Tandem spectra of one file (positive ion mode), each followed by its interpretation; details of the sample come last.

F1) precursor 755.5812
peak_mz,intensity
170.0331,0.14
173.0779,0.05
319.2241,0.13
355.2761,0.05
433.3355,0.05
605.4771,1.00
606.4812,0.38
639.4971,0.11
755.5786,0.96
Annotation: Best ion formula, uncertain: C45H80NaO7+. Retention time: 736 s.
Peaks:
- 755.5786 C45H80NaO7+ (precursor)
- 639.4971 C39H68NaO5+
- 319.2241 C18H32NaO3+

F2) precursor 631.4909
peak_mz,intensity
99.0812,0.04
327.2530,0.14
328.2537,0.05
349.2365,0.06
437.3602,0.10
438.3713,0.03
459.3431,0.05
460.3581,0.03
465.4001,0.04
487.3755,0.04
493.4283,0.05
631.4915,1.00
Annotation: Best ion formula, uncertain: C37H68NaO6+. Retention time: 738 s.
Peaks:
- 631.4915 C37H68NaO6+ (precursor)
- 493.4283 C31H57O4+
- 487.3755 C29H52NaO4+
- 437.3602 C25H50NaO4+
- 349.2365 C19H34NaO4+
- 327.2530 C19H35O4+
- 99.0812 C6H11O+

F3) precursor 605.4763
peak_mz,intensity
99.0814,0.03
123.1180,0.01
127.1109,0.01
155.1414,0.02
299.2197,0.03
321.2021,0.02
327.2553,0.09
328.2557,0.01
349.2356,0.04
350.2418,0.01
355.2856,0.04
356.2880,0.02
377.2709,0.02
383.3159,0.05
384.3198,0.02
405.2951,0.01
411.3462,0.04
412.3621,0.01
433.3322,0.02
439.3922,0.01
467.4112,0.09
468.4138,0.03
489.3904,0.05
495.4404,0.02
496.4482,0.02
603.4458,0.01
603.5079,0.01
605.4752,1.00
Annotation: The ion is C35H66NaO6+. Class: Glycerolipids. Retention time: 739 s.
Peaks:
- 605.4752 C35H66NaO6+ (precursor)
- 467.4112 C29H55O4+
- 439.3922 C29H52NaO+
- 411.3462 C23H48NaO4+
- 383.3159 C23H43O4+
- 355.2856 C21H39O4+
- 349.2356 C19H34NaO4+
- 299.2197 C15H32NaO4+
- 123.1180 C9H15+
- 99.0814 C6H11O+

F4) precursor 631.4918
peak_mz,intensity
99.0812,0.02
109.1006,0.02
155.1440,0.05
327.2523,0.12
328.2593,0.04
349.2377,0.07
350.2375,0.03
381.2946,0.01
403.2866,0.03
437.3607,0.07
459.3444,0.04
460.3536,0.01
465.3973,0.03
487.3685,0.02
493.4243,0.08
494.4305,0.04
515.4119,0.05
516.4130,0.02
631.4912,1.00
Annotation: Best ion formula, uncertain: C37H68NaO6+. Retention time: 739 s.
Peaks:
- 631.4912 C37H68NaO6+ (precursor)
- 493.4243 C29H58NaO4+
- 459.3444 C27H48NaO4+
- 437.3607 C25H50NaO4+
- 349.2377 C21H33O4+
- 327.2523 C17H36NaO4+
- 155.1440 C10H19O+
- 109.1006 C8H13+
- 99.0812 C6H11O+

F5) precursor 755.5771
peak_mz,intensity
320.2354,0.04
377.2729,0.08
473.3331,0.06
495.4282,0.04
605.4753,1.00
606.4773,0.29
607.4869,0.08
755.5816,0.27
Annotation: Best ion formula, uncertain: C45H80NaO7+. Retention time: 743 s.
Peaks:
- 755.5816 C45H80NaO7+ (precursor)
- 605.4753 C35H66NaO6+

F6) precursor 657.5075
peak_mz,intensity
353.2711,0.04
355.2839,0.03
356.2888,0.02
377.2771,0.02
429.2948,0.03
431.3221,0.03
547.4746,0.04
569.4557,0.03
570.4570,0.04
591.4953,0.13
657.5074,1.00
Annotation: Ion C39H70NaO6+, likely [M+Na]+ of C39H70O6; structure open. Class: Glycerolipids. Retention time: 747 s.
Peaks:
- 657.5074 C39H70NaO6+ (precursor)
- 591.4953 C35H68NaO5+ loss of C4H2O
- 569.4557 C35H62NaO4+ loss of C4H8O2
- 547.4746 C35H63O4+
- 355.2839 C19H40NaO4+

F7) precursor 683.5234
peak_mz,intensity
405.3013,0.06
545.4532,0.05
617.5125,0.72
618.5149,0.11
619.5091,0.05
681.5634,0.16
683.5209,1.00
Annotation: Reads as inorganic or metal-containing ion. This scan alone may not settle the call. Retention time: 750 s.

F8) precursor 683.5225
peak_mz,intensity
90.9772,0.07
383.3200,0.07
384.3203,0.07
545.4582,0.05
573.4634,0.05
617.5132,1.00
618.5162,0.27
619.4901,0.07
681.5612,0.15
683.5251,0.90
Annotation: Reads as inorganic or metal-containing ion. Retention time: 752 s.

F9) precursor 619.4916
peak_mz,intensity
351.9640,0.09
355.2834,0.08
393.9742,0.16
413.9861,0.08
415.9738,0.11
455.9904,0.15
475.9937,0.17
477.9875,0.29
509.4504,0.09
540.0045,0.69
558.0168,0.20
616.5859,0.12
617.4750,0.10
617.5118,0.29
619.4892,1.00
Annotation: The ion is C36H68NaO6+. This scan alone may not settle the call. Much of the strong signal is not assigned to this ion. Retention time: 758 s.

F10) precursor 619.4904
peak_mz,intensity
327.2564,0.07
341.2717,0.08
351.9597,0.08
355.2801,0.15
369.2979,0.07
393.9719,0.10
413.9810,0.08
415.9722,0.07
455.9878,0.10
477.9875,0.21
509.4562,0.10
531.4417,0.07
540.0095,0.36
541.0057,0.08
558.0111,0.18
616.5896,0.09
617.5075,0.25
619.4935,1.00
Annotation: The ion is C36H68NaO6+. This scan alone may not settle the call. Retention time: 759 s.

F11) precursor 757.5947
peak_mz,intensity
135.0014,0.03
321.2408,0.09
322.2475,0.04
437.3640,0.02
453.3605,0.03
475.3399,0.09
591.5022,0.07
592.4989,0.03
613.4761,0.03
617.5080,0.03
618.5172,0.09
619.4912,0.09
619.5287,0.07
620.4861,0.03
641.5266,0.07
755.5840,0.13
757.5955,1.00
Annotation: Best ion formula, uncertain: C45H82NaO7+. Retention time: 762 s.
Peaks:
- 757.5955 C45H82NaO7+ (precursor)
- 619.5287 C37H72NaO5+
- 619.4912 C36H68NaO6+
- 591.5022 C37H67O5+
- 475.3399 C27H48NaO5+
- 437.3640 C27H49O4+
- 321.2408 C18H34NaO3+

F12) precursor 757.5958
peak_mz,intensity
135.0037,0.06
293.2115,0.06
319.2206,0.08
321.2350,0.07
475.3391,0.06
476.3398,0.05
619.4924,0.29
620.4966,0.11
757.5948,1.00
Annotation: Best ion formula, uncertain: C45H82NaO7+. Retention time: 770 s.
Peaks:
- 757.5948 C45H82NaO7+ (precursor)
- 619.4924 C36H68NaO6+
- 475.3391 C27H48NaO5+
- 293.2115 C18H29O3+

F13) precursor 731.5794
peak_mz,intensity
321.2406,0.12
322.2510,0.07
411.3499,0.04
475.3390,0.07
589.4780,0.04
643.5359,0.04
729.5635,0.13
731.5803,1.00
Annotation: Best ion formula, uncertain: C43H80NaO7+. Class: Glycerolipids. Retention time: 772 s.
Peaks:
- 731.5803 C43H80NaO7+ (precursor)
- 475.3390 C27H48NaO5+
- 322.2510 C20H34O3+•
- 321.2406 C18H34NaO3+

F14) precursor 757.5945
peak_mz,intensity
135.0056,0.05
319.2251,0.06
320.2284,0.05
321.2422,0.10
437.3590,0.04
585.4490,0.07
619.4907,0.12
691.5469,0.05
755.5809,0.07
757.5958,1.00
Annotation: Best ion formula, uncertain: C45H82NaO7+. Retention time: 772 s.
Peaks:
- 757.5958 C45H82NaO7+ (precursor)
- 619.4907 C36H68NaO6+
- 585.4490 C35H62NaO5+
- 319.2251 C18H32NaO3+
- 135.0056 C5H4NaO3+

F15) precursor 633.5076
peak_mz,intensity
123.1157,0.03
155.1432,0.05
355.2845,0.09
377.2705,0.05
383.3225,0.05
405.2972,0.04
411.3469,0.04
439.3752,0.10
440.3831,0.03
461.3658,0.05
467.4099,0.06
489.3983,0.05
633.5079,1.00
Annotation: The ion is C37H70NaO6+. Retention time: 784 s.

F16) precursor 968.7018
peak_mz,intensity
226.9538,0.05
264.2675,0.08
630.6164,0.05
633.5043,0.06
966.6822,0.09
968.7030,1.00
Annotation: The ion is C52H99NNaO13+. Another ion of the same compound would help confirm this. Retention time: 787 s.

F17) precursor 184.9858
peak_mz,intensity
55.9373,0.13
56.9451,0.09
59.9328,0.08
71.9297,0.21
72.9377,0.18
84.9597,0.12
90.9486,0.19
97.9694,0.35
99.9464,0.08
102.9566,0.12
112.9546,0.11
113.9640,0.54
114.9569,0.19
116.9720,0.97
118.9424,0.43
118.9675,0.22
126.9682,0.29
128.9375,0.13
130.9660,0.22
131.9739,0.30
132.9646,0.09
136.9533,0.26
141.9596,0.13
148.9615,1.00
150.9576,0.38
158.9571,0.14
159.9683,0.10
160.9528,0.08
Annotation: Reads as inorganic or metal-containing ion. Retention time: 797 s.

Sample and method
Organism or sample type: Bos taurus (cow) with fermenting bacteria
Mass spectrometer: maXis
Study design: Metabolite profiling of commercial and homemade yogurts, milk with yogurt culture, and organic milk from a food metabolomics class project. Samples differ by product type and brand, with a few runs of solvent blanks and standards.
Extract: ethanol-water (9:1)
Material: organic milk
Brand: Horizon
Method: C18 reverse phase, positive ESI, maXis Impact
Study: Sytem wide MS class 2018 Food group 4 milk yogurt
MassIVE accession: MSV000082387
